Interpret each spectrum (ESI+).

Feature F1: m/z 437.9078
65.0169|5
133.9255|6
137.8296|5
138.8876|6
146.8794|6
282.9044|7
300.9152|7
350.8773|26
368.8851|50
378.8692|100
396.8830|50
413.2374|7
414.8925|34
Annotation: Likely inorganic or metal-containing ion. RT = 42 s

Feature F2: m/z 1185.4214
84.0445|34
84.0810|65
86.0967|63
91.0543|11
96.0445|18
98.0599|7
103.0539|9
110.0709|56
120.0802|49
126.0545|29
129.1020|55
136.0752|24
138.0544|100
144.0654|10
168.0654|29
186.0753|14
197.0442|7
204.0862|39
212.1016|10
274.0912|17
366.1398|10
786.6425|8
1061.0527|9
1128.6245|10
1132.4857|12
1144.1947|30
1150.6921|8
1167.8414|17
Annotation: Fragments with one fitting formula: 144.0654 C6H10NO3+, 103.0539 C8H7+, 91.0543 C7H7+, 86.0967 C5H12N+, 84.0810 C5H10N+, 84.0445 C4H6NO+. RT = 186 s

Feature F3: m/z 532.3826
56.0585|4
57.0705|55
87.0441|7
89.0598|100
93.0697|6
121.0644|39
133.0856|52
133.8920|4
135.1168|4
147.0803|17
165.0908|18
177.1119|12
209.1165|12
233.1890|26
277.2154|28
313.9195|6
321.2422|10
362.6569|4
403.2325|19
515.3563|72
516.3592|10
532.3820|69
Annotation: Likely CC(C)(C)CC(C)(C)c1ccc(OCCOCCOCCOCCOCCOCCOCCO)cc1 (C28H50O8, [M+NH4]+). Class: Benzene and substituted derivatives. RT = 282 s.
Structure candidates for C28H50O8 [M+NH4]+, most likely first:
  CC(C)(C)CC(C)(C)c1ccc(OCCOCCOCCOCCOCCOCCOCCO)cc1, p=78%
  none of these, p=22%
Peak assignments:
  532.3820: C28H54NO8+ (precursor)
  515.3563: C28H51O8+ (NH3 lost)
  403.2325: C20H35O8+ (C8H19N lost)
  277.2154: C18H29O2+
  233.1890: C16H25O+
  209.1165: C12H17O3+
  165.0908: C10H13O2+
  147.0803: C10H11O+
  135.1168: C10H15+
  121.0644: C8H9O+
  93.0697: C7H9+
  87.0441: C4H7O2+
  57.0705: C4H9+

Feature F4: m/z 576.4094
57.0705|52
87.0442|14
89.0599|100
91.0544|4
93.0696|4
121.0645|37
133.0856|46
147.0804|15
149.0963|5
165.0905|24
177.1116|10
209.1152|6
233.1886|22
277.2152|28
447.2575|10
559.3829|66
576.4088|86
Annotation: Tentatively Anapoe-X-114, CC(C)(C)CC(C)(C)c1ccc(OCCOCCOCCOCCOCCOCCOCCOCCO)cc1 (C30H54O9, [M+NH4]+). RT = 282 s.
Structure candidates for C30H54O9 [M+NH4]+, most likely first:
  Anapoe-X-114, CC(C)(C)CC(C)(C)c1ccc(OCCOCCOCCOCCOCCOCCOCCOCCO)cc1, p=53%
  CCCCCCCCc1ccc(OCCOCCOCCOCCOCCOCCOCCOCCO)cc1, p=11%
  none of these, p=36%
Peak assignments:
  576.4088: C30H58NO9+ (precursor)
  559.3829: C30H55O9+ (NH3 lost)
  447.2575: C22H39O9+ (C8H19N lost)
  277.2152: C18H29O2+
  233.1886: C16H25O+
  177.1116: C8H17O4+
  165.0905: C10H13O2+
  149.0963: C10H13O+
  147.0804: C10H11O+
  133.0856: C6H13O3+
  121.0645: C8H9O+
  93.0696: C7H9+
  91.0544: C7H7+
  89.0599: C4H9O2+
  87.0442: C4H7O2+
  57.0705: C4H9+

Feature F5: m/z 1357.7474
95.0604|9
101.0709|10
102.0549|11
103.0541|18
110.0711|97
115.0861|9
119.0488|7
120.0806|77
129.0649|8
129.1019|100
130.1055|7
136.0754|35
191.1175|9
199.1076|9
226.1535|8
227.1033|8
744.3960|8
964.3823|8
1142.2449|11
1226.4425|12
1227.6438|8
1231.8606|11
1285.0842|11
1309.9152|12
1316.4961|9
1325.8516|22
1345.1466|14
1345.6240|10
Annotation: Tentative composition C67H101N14O16+. RT = 159 s.
Peak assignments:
  964.3823: C43H54N11O15+
  199.1076: C9H15N2O3+
  191.1175: C11H15N2O+
  136.0754: C8H10NO+
  129.1019: C6H13N2O+
  129.0649: C5H9N2O2+
  120.0806: C8H10N+
  119.0488: C8H7O+
  115.0861: C5H11N2O+
  110.0711: C5H8N3+
  103.0541: C8H7+
  102.0549: C4H8NO2+
  101.0709: C4H9N2O+
  95.0604: C5H7N2+

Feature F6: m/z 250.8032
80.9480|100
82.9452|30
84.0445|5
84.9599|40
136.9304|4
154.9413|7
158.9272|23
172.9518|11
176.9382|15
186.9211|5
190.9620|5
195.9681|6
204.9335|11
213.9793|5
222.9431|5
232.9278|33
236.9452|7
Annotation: Likely inorganic or metal-containing ion. RT = 21 s

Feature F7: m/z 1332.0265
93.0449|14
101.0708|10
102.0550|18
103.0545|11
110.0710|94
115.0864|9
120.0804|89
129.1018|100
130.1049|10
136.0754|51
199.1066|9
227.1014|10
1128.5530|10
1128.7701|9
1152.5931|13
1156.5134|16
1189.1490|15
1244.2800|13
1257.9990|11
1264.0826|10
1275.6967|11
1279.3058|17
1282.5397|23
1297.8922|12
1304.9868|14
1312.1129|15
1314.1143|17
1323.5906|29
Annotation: Fragments with one fitting formula: 120.0804 C8H10N+, 115.0864 C5H11N2O+, 103.0545 C8H7+, 102.0550 C4H8NO2+, 101.0708 C4H9N2O+. RT = 159 s

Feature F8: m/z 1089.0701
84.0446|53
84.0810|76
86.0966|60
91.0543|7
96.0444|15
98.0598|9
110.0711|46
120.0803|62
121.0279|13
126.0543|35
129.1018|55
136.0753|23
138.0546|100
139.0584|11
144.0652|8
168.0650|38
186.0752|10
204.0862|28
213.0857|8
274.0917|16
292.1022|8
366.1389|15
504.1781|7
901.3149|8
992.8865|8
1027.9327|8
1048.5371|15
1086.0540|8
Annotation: Fragments with one fitting formula: 144.0652 C6H10NO3+, 120.0803 C8H10N+, 91.0543 C7H7+, 86.0966 C5H12N+, 84.0810 C5H10N+, 84.0446 C4H6NO+. RT = 188 s

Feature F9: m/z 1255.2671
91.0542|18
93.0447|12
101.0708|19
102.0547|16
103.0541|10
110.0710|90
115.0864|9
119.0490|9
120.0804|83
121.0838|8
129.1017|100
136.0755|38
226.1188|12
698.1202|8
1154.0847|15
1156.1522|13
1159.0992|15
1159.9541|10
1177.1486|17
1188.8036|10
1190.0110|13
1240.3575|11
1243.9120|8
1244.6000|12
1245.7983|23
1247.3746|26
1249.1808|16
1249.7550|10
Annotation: Fragments with one fitting formula: 120.0804 C8H10N+, 115.0864 C5H11N2O+, 103.0541 C8H7+, 102.0547 C4H8NO2+, 101.0708 C4H9N2O+, 91.0542 C7H7+. RT = 157 s

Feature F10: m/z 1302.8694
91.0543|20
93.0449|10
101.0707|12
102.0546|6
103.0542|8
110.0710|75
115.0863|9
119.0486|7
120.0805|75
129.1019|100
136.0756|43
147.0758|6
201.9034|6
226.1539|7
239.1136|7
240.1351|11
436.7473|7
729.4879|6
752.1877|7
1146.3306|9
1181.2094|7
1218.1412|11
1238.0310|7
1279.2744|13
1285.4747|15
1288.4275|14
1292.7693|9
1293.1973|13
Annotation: Fragments with one fitting formula: 147.0758 C5H11N2O3+, 120.0805 C8H10N+, 115.0863 C5H11N2O+, 103.0542 C8H7+, 102.0546 C4H8NO2+, 101.0707 C4H9N2O+, 91.0543 C7H7+. RT = 158 s

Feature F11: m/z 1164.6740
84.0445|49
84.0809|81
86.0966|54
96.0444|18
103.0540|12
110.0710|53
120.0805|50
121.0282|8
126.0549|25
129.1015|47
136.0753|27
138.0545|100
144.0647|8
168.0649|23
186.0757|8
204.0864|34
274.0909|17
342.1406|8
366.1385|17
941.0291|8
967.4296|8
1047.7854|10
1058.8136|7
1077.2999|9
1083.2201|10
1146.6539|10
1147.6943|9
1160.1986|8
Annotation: Fragments with one fitting formula: 120.0805 C8H10N+, 103.0540 C8H7+, 86.0966 C5H12N+, 84.0809 C5H10N+, 84.0445 C4H6NO+. RT = 188 s

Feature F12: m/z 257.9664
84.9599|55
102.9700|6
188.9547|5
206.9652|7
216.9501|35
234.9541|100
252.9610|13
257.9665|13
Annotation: Likely inorganic or metal-containing ion. RT = 66 s

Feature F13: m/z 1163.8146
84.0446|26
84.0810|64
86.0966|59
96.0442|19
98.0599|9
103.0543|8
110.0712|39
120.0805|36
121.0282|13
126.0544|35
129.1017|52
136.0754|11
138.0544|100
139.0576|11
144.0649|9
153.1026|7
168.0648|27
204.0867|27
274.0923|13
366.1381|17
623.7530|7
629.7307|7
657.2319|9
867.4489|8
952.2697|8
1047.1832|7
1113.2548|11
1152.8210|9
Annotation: Fragments with one fitting formula: 120.0805 C8H10N+, 103.0543 C8H7+, 86.0966 C5H12N+, 84.0810 C5H10N+, 84.0446 C4H6NO+. RT = 189 s

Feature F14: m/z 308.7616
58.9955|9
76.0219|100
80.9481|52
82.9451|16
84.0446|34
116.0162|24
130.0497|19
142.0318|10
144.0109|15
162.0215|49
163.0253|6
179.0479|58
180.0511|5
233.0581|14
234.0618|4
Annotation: Fragments with one fitting formula: 84.0446 C4H6NO+. RT = 20 s

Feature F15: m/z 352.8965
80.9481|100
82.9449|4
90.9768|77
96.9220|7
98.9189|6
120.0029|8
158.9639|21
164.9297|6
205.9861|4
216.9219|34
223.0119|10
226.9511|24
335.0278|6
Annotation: Likely inorganic or metal-containing ion. RT = 16 s

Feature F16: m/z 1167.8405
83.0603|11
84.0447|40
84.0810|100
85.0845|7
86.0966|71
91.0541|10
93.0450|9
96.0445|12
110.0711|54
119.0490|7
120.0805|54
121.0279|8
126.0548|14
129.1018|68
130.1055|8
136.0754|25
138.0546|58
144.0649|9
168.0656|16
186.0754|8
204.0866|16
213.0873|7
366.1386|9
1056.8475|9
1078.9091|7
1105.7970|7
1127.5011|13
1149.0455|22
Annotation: Fragments with one fitting formula: 120.0805 C8H10N+, 91.0541 C7H7+, 86.0966 C5H12N+, 84.0810 C5H10N+, 84.0447 C4H6NO+, 83.0603 C4H7N2+. RT = 191 s

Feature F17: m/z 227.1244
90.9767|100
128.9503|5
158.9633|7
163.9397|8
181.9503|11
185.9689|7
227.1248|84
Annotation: Likely inorganic or metal-containing ion. RT = 157 s

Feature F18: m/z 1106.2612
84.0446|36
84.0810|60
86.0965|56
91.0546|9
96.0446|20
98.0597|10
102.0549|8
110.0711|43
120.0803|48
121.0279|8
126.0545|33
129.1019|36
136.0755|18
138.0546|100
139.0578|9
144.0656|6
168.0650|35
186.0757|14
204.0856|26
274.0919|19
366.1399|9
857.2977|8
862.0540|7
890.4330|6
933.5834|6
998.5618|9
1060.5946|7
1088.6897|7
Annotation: Fragments with one fitting formula: 144.0656 C6H10NO3+, 120.0803 C8H10N+, 102.0549 C4H8NO2+, 91.0546 C7H7+, 86.0965 C5H12N+, 84.0810 C5H10N+, 84.0446 C4H6NO+. RT = 187 s

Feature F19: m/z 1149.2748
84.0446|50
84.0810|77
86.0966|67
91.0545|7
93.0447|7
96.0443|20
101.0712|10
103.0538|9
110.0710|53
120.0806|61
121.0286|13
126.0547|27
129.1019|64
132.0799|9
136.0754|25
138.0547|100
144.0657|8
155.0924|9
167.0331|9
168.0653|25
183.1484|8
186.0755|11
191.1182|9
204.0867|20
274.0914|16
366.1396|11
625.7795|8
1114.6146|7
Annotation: Fragments with one fitting formula: 144.0657 C6H10NO3+, 120.0806 C8H10N+, 103.0538 C8H7+, 101.0712 C4H9N2O+, 91.0545 C7H7+, 86.0966 C5H12N+, 84.0810 C5H10N+, 84.0446 C4H6NO+. RT = 189 s

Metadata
Species: Homo sapiens
Material: cancer cell extract
Treatment: optimized drug combination (Rapta-C, erlotinib, metformin, parthenolide)
Method: positive mode LC-MS, Q Exactive
Project: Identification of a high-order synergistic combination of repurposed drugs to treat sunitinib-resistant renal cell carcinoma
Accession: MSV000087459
